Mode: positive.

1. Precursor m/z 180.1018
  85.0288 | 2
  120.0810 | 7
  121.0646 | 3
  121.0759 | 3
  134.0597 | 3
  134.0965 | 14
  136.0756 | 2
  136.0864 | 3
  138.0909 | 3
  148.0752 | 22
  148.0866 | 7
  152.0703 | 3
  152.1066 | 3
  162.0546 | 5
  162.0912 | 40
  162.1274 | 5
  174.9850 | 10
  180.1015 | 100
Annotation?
Likely formula C10H13NO2 ([M+H]+, ion C10H14NO2+). It comes off at 1.8 min.
Fragment ions: 85.0288 = C4H5O2+ (loss of C6H9N); 120.0810 = C8H10N+ (loss of C2H4O2); 121.0646 = C8H9O+ (loss of C2H5NO); 134.0597 = C8H8NO+ (loss of C2H6O); 134.0965 = C9H12N+ (loss of CH2O2); 136.0756 = C8H10NO+ (loss of C2H4O); 138.0909 = C8H12NO+ (loss of C2H2O); 148.0752 = C9H10NO+ (loss of CH4O); 152.0703 = C8H10NO2+ (loss of C2H4); 152.1066 = C9H14NO+ (loss of CO); 162.0912 = C10H12NO+ (loss of H2O); 180.1015 = C10H14NO2+ precursor

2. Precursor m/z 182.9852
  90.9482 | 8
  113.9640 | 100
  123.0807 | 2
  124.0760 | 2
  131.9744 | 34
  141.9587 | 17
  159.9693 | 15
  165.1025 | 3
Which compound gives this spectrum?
Likely iron adduct ion: FeC5H7N2O2+. A better scan would help confirm this. It comes off at 1.9 min.

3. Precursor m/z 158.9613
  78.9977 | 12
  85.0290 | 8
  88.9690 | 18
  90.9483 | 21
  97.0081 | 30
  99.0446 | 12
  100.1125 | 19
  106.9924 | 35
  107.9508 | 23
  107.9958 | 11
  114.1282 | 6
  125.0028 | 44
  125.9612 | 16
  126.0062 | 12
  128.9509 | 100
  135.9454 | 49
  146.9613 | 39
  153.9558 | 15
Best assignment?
Likely iron adduct ion: FeC3H5NO3+. It comes off at 1.9 min.

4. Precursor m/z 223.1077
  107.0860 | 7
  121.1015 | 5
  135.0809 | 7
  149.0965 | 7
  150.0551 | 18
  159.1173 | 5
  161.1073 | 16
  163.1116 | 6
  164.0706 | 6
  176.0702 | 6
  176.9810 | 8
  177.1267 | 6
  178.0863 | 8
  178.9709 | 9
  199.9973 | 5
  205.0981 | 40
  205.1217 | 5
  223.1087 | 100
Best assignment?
Likely formula C11H14N2O3 ([M+H]+, ion C11H15N2O3+). It comes off at 1.9 min.
Fragment ions: 107.0860 = C8H11+ (loss of C3H4N2O3); 150.0551 = C8H8NO2+ (loss of C3H7NO); 164.0706 = C9H10NO2+ (loss of C2H5NO); 176.0702 = C10H10NO2+ (loss of CH5NO); 178.0863 = C10H12NO2+ (loss of CH3NO); 205.0981 = C11H13N2O2+ (loss of H2O); 223.1087 = C11H15N2O3+ precursor

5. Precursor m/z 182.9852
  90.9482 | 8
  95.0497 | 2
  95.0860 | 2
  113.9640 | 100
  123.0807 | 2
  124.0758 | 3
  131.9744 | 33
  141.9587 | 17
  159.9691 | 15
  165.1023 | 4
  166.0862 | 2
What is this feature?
Likely iron adduct ion: FeC5H7N2O2+. A better scan would help confirm this. It comes off at 1.9 min.

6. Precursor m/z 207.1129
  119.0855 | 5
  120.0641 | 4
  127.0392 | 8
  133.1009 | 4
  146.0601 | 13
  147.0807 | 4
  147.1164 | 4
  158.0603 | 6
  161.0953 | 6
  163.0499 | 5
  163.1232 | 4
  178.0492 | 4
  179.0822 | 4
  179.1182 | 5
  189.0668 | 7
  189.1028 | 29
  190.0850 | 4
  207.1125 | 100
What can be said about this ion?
Best ion formula, uncertain: C11H15N2O2+. It comes off at 2.1 min.
Fragment ions: 119.0855 = C9H11+ (loss of C2H4N2O2); 146.0601 = C9H8NO+ (loss of C2H7NO); 147.0807 = C10H11O+ (loss of CH4N2O); 158.0603 = C10H8NO+ (loss of CH7NO); 163.0499 = C8H7N2O2+ (loss of C3H8); 163.1232 = C10H15N2+ (loss of CO2); 179.0822 = C9H11N2O2+ (loss of C2H4); 179.1182 = C10H15N2O+ (loss of CO); 189.1028 = C11H13N2O+ (loss of H2O); 207.1125 = C11H15N2O2+ precursor

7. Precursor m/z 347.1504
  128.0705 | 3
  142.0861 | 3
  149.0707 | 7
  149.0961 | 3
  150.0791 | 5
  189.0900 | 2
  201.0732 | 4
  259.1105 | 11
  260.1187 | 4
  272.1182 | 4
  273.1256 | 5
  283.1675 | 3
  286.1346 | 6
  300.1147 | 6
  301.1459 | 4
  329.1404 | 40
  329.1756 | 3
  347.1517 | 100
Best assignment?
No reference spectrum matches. Formula candidates: C20H19N4O2+ (72% of fragment height). Mass differences fit H2O to 329.1404. Low-mass fragments fit 149.0707 C8H9N2O+, 142.0861 C7H12NO2+, 128.0705 C6H10NO2+. It comes off at 2.1 min.

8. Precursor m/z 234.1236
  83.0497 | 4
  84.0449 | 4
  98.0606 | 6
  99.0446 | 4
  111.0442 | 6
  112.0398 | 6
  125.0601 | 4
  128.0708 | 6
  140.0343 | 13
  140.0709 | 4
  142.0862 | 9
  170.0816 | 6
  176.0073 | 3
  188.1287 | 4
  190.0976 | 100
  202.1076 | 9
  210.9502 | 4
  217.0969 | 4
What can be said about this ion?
Best ion formula, uncertain: C12H16N3O2+. It comes off at 2.1 min.
Fragment ions: 84.0449 = C4H6NO+ (loss of C8H10N2O); 98.0606 = C5H8NO+ (loss of C7H8N2O); 111.0442 = C6H7O2+ (loss of C6H9N3); 112.0398 = C5H6NO2+ (loss of C7H10N2); 125.0601 = C7H9O2+ (loss of C5H7N3); 128.0708 = C6H10NO2+ (loss of C6H6N2); 142.0862 = C7H12NO2+ (loss of C5H4N2); 190.0976 = C10H12N3O+ (loss of C2H4O); 217.0969 = C12H13N2O2+ (loss of NH3)

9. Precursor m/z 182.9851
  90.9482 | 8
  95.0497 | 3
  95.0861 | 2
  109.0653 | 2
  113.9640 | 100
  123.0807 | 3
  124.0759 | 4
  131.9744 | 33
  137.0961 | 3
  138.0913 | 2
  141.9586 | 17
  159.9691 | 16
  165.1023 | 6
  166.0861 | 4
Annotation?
Reads as inorganic or metal-containing ion. A better scan would help confirm this. It comes off at 2.1 min.

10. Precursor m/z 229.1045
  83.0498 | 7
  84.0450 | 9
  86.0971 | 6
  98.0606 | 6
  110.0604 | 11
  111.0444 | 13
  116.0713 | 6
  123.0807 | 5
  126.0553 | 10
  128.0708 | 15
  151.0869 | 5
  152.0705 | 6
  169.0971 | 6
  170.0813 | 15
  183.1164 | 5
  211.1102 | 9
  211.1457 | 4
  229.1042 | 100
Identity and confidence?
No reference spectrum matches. No confident formula. Low-mass fragments fit 170.0813 C8H12NO3+, 169.0971 C8H13N2O2+, 152.0705 C8H10NO2+, 151.0869 C8H11N2O+, 110.0604 C6H8NO+. It comes off at 2.1 min.

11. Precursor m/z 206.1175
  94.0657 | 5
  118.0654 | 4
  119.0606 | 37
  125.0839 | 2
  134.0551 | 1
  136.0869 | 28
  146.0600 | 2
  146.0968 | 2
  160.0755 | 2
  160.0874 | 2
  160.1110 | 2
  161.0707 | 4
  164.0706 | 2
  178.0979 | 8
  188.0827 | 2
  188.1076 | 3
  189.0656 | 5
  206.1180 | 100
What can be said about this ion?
Best ion formula, uncertain: C12H16NO2+. It comes off at 2.2 min.

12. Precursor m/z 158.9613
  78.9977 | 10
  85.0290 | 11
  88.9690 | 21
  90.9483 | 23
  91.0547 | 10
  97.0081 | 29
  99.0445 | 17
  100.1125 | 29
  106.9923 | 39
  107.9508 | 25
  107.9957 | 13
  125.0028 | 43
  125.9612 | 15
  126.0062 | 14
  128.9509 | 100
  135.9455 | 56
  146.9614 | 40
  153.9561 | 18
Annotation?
Likely iron adduct ion: FeC3H5NO3+. It comes off at 2.2 min.

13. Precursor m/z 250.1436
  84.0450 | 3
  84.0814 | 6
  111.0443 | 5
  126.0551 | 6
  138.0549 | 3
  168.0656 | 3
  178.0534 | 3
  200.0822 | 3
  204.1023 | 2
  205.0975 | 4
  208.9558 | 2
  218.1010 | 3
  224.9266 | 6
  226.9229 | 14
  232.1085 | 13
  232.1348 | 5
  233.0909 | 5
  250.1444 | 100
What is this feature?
Best ion formula, uncertain: C14H20NO3+. It comes off at 2.2 min.
Fragment ions: 84.0450 = C4H6NO+ (loss of C10H14O2); 84.0814 = C5H10N+ (loss of C9H10O3); 111.0443 = C6H7O2+ (loss of C8H13NO); 126.0551 = C6H8NO2+ (loss of C8H12O); 138.0549 = C7H8NO2+ (loss of C7H12O); 168.0656 = C8H10NO3+ (loss of C6H10); 204.1023 = C12H14NO2+ (loss of C2H6O); 232.1085 = C14H16O3+•; 250.1444 = C14H20NO3+ precursor

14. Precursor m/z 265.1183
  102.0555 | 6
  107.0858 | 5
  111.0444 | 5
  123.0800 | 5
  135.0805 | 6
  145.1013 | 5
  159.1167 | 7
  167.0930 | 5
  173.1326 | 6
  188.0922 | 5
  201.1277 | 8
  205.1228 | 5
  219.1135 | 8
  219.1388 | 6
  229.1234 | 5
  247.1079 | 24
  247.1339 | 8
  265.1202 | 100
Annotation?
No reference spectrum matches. No confident formula. Mass differences fit H2O to 247.1079, CH2O2 to 219.1135. Low-mass fragments fit 173.1326 C13H17+, 111.0444 C6H7O2+, 107.0858 C8H11+, 102.0555 C4H8NO2+. It comes off at 2.2 min.

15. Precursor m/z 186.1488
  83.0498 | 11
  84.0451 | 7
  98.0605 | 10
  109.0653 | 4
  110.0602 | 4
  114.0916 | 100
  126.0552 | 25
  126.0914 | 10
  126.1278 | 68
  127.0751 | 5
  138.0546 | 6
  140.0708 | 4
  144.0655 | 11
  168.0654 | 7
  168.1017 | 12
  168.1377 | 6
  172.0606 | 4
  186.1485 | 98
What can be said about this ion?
Likely formula C10H19NO2 ([M+H]+, ion C10H20NO2+). It comes off at 2.2 min.
Fragment ions: 83.0498 = C5H7O+ (loss of C5H13NO); 84.0451 = C4H6NO+ (loss of C6H14O); 98.0605 = C5H8NO+ (loss of C5H12O); 109.0653 = C7H9O+ (loss of C3H11NO); 114.0916 = C6H12NO+ (loss of C4H8O); 126.0914 = C7H12NO+ (loss of C3H8O); 126.1278 = C8H16N+ (loss of C2H4O2); 127.0751 = C7H11O2+ (loss of C3H9N); 168.1377 = C10H18NO+ (loss of H2O); 186.1485 = C10H20NO2+ precursor

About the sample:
Source given for the study: environmental samples
MS platform: Q Exactive
Preparation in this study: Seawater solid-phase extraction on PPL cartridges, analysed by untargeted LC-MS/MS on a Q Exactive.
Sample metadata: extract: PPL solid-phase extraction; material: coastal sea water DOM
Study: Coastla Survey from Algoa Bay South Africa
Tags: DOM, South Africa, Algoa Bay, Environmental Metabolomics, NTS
